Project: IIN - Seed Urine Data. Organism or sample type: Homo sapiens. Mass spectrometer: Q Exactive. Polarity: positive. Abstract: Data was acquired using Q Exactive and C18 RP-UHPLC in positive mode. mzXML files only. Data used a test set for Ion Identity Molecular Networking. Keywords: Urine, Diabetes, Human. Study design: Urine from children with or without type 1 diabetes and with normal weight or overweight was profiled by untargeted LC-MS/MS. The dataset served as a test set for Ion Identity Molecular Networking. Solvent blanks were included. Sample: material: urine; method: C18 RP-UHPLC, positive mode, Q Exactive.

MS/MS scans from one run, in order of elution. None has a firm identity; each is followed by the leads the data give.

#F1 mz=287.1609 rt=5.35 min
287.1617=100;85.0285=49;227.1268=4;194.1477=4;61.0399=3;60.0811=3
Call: Best ion formula, uncertain: C16H24NaO3+. Another ion of the same compound would help confirm this.
Peak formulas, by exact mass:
m/z 85.0285 C4H5O2+
m/z 287.1617 precursor

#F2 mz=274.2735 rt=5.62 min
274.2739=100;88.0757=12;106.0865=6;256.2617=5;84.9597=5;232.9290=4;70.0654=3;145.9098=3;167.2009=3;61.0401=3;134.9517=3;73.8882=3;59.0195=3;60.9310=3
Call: Ion formula C16H36NO2+; adduct and structure open.

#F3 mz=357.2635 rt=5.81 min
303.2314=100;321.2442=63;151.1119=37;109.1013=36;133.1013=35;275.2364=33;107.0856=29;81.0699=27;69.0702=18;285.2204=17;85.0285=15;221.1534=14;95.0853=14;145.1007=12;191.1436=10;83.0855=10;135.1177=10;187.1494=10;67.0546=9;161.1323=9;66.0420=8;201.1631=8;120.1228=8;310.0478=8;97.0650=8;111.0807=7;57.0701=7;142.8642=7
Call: Likely formula C20H36O5 ([M+H]+, ion C20H37O5+).
Peak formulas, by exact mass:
m/z 57.0701 C4H9+
m/z 67.0546 C5H7+
m/z 69.0702 C5H9+
m/z 81.0699 C6H9+
m/z 83.0855 C6H11+
m/z 85.0285 C4H5O2+
m/z 95.0853 C7H11+
m/z 97.0650 C6H9O+
m/z 107.0856 C8H11+
m/z 109.1013 C8H13+
m/z 111.0807 C7H11O+
m/z 133.1013 C10H13+
m/z 135.1177 C10H15+
m/z 145.1007 C11H13+
m/z 151.1119 C10H15O+
m/z 161.1323 C12H17+ loss of C8H20O5
m/z 191.1436 C13H19O+ loss of C7H18O4
m/z 275.2364 C19H31O+ loss of CH6O4
m/z 285.2204 C20H29O+ loss of H8O4
m/z 303.2314 C20H31O2+ loss of 3 H2O
Structure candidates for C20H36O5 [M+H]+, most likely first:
13,14-dihydro Prostaglandin E1, CCCCCC(O)CCC1C(O)CC(=O)C1CCCCCCC(=O)O (0.17)
something else (0.83)
